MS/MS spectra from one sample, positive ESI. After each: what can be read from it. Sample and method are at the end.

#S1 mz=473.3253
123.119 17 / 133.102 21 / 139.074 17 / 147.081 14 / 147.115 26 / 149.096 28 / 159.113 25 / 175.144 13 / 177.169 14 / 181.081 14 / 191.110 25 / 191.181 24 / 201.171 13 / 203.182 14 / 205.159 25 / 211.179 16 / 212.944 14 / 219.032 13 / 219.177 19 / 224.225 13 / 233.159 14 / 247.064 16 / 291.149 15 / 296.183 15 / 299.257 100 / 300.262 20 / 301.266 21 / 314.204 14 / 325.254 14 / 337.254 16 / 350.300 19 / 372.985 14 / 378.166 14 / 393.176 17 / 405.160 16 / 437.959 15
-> Best ion formula, uncertain: C29H45O5+. Much of the strong signal is not assigned to this ion. Observed at 540 s.

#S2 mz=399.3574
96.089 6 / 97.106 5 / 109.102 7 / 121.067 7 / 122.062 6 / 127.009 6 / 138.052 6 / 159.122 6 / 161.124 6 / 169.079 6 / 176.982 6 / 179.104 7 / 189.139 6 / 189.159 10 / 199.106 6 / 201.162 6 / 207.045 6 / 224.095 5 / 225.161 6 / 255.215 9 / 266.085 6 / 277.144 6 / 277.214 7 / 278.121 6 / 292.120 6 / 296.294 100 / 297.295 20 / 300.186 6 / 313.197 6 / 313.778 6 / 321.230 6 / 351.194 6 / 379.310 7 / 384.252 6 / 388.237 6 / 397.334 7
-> Best ion formula, uncertain: C23H47N2O3+. Confidence 0.70. Observed at 541 s.
Peaks: 109.102: C8H13+; 189.139: C12H17N2+; 189.159: C9H21N2O2+; 201.162: C10H21N2O2+ loss of C13H26O; 296.294: C19H38NO+ loss of C4H9NO2
Ranked candidates for C23H46N2O3 [M+H]+: pendecamaine, CCCCCCCCCCCCCCCC(=O)NCCC[N+](C)(C)CC(=O)[O-] (0.47); something else (0.53)

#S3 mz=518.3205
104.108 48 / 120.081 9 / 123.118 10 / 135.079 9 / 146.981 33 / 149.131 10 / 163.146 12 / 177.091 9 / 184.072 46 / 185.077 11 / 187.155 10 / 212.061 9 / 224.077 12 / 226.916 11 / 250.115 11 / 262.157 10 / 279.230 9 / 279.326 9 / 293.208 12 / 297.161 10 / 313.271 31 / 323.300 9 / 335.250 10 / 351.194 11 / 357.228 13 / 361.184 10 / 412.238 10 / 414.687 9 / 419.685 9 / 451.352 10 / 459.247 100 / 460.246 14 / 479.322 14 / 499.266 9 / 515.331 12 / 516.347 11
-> A weak lead: LPC 16:0, C24H50NO7P, [M+Na]+. Confidence 0.61. Observed at 551 s.
Peaks: 104.108: C5H14NO+; 120.081: C8H10N+; 123.118: C9H15+; 135.079: C7H12NaO+; 146.981: C2H5NaO4P+; 177.091: C11H13O2+; 293.208: C16H30NaO3+; 297.161: C14H27NaO3P+; 459.247: C21H41NaO7P+ loss of C3H9N; 460.246: C20H40NNaO7P+ loss of C4H10

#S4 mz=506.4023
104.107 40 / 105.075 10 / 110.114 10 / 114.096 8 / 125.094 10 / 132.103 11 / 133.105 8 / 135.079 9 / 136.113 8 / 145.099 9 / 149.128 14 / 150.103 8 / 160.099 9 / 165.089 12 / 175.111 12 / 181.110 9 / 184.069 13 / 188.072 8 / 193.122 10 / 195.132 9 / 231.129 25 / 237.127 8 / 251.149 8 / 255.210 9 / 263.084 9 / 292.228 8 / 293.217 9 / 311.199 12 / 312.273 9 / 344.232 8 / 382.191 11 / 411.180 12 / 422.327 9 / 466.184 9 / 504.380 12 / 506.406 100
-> Fragments with one fitting formula: 149.128 C6H17N2O2+, 136.113 C9H14N+, 132.103 C6H14NO2+, 104.107 C5H14NO+. No formula scored well. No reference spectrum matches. Observed at 554 s.

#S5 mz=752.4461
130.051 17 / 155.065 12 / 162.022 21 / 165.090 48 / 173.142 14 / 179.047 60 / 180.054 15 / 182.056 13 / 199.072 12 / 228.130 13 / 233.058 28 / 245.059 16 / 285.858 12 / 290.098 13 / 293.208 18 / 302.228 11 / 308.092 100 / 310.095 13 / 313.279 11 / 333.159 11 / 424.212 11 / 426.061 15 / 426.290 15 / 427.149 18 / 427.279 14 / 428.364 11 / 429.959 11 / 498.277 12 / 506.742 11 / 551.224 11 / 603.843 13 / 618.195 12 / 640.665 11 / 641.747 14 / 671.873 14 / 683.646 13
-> Ion C39H66N3O9S+, likely [M+H]+ of C39H65N3O9S; structure open. This scan alone may not settle the call. Confidence 0.82. Observed at 554 s.
Peaks: 130.051: C5H8NO3+; 162.022: C5H8NO3S+; 182.056: C7H8N3O3+; 199.072: C8H11N2O4+; 293.208: C13H29N2O5+; 302.228: C15H32N3OS+; 333.159: C21H21N2O2+

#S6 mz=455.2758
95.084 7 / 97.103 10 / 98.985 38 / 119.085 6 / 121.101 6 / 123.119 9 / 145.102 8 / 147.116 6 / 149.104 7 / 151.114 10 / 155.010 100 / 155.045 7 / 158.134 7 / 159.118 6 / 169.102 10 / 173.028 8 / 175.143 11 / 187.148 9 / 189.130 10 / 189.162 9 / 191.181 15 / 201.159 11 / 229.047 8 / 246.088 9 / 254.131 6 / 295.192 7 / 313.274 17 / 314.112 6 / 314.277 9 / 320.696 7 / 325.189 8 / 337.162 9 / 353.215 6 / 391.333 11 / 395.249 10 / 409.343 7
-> Fragments with one fitting formula: 169.102 C13H13+, 159.118 C12H15+, 145.102 C11H13+. No formula scored well. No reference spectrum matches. Observed at 562 s.

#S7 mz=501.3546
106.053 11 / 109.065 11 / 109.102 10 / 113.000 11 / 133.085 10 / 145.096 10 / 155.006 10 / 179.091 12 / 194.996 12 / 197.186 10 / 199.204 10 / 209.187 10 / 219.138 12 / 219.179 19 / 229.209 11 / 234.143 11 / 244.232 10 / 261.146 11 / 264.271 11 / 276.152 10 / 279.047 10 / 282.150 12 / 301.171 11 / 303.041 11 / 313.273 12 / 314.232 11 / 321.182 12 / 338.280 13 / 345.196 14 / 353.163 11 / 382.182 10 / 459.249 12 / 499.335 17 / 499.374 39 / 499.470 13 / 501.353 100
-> Fragments with one fitting formula: 145.096 C6H13N2O2+, 109.102 C8H13+. No formula scored well. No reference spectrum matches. Observed at 562 s.

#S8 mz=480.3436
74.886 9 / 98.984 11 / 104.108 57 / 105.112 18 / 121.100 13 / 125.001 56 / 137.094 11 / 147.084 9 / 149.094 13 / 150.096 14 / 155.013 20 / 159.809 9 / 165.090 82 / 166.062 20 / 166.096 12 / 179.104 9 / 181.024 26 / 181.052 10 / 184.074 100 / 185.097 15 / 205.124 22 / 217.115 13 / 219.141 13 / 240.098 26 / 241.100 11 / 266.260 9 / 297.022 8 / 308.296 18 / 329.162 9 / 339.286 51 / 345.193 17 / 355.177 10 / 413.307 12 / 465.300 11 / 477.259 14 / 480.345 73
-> Ion C24H51NO6P+, likely [M+H]+ of C24H50NO6P; structure open. Likely class: Glycerophospholipids. Confidence 0.76. Observed at 568 s.
Peaks: 98.984: H4O4P+; 104.108: C5H14NO+; 125.001: C2H6O4P+; 165.090: C10H13O2+; 166.062: C5H13NO3P+; 184.074: C5H15NO4P+; 185.097: C13H13O+; 240.098: C8H19NO5P+; 308.296: C20H38NO+ loss of C4H13O5P; 480.345: C24H51NO6P+ precursor

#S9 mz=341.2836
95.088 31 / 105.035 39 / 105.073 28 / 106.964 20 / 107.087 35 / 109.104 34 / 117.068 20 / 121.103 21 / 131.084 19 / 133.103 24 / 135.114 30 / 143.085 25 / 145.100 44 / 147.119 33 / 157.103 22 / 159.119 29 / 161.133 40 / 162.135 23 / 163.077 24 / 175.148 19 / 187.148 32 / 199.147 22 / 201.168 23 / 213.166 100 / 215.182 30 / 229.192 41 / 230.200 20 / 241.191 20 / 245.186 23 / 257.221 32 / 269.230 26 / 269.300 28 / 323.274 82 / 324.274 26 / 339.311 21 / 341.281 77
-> The ion is C24H37O+. Much of the strong signal is not assigned to this ion. Observed at 588 s.

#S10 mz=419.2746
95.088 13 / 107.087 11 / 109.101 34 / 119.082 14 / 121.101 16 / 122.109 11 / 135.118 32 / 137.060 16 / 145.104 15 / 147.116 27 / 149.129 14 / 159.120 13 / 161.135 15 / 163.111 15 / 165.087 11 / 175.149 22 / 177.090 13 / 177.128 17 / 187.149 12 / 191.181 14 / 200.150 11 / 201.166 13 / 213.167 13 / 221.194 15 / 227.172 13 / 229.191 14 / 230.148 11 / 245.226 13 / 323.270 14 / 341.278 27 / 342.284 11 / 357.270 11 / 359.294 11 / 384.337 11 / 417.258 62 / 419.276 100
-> Fragments with one fitting formula: 135.118 C10H15+, 109.101 C8H13+. Ranked ion formulas (unconfirmed): C20H39N2O7+ (score 0.20, explains 83%). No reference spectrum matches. Observed at 590 s.

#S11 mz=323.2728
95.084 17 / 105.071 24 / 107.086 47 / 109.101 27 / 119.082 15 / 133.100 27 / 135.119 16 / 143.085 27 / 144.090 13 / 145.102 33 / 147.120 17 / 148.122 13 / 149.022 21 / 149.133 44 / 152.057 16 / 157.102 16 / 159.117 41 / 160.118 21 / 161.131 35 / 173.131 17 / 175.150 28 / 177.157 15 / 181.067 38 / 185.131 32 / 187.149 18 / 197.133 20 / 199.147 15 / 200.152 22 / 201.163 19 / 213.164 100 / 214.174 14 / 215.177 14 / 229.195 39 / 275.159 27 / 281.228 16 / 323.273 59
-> Best ion formula, uncertain: C24H35+. This scan alone may not settle the call. Observed at 599 s.

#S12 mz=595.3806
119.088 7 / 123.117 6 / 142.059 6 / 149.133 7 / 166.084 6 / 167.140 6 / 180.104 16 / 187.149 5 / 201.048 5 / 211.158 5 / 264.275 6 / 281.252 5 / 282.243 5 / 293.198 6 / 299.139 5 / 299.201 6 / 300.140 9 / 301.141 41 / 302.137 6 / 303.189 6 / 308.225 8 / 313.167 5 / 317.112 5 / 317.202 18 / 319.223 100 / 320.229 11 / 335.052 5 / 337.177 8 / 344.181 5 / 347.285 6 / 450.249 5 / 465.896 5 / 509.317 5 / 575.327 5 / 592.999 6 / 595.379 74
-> Fragments with one fitting formula: 149.133 C11H17+, 123.117 C9H15+. No formula scored well. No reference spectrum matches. Observed at 609 s.

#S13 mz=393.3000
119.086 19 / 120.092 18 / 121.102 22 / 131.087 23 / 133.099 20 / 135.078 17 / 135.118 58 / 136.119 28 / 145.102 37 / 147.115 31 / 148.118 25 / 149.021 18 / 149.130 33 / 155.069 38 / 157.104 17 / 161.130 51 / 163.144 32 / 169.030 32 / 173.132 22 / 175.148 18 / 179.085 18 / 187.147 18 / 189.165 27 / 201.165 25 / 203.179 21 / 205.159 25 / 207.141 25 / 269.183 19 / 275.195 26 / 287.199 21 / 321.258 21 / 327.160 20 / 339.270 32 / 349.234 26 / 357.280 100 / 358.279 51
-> The ion is C24H41O4+. Observed at 615 s.

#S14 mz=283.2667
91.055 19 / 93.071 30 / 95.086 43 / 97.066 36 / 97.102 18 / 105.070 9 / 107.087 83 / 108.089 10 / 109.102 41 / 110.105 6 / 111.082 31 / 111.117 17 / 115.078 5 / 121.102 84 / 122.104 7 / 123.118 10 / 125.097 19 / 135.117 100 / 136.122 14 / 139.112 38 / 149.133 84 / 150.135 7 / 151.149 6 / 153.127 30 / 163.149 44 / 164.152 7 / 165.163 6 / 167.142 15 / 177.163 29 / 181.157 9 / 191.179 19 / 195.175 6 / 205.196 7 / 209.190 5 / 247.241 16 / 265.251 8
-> Fragments with one fitting formula: 97.066 C6H9O+. No formula scored well. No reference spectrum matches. Observed at 619 s.

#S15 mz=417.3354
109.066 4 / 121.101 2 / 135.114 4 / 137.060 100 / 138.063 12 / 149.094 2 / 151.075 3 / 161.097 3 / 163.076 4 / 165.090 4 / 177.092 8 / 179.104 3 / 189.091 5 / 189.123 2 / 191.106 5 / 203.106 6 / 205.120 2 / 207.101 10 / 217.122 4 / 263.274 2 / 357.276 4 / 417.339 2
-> Best ion formula, uncertain: C27H45O3+. Confidence 0.88. Observed at 625 s.
Peaks: 137.060: C8H9O2+; 163.076: C10H11O2+; 177.092: C11H13O2+; 189.091: C12H13O2+; 191.106: C12H15O2+; 203.106: C13H15O2+; 207.101: C12H15O3+; 217.122: C14H17O2+; 417.339: C27H45O3+ precursor

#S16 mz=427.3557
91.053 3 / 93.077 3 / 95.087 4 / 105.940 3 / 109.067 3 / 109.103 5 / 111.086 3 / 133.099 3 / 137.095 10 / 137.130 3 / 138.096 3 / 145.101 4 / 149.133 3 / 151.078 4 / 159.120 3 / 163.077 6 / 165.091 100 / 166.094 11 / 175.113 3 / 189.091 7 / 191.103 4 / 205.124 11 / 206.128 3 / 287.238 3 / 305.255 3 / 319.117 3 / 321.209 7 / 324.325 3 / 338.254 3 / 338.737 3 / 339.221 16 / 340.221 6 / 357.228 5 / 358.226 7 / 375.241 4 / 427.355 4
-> Best ion formula, uncertain: C29H47O2+. Confidence 0.56. Observed at 637 s.
Peaks: 95.087: C7H11+; 109.103: C8H13+; 165.091: C10H13O2+; 189.091: C12H13O2+; 205.124: C13H17O2+; 427.355: C29H47O2+ precursor

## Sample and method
Organism: Homo sapiens
Mass spectrometer: maXis
Study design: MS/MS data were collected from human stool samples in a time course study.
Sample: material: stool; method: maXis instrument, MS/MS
Study: Human Stool Study from Human Stool
Tags: Human, Time Course, Stool
Repository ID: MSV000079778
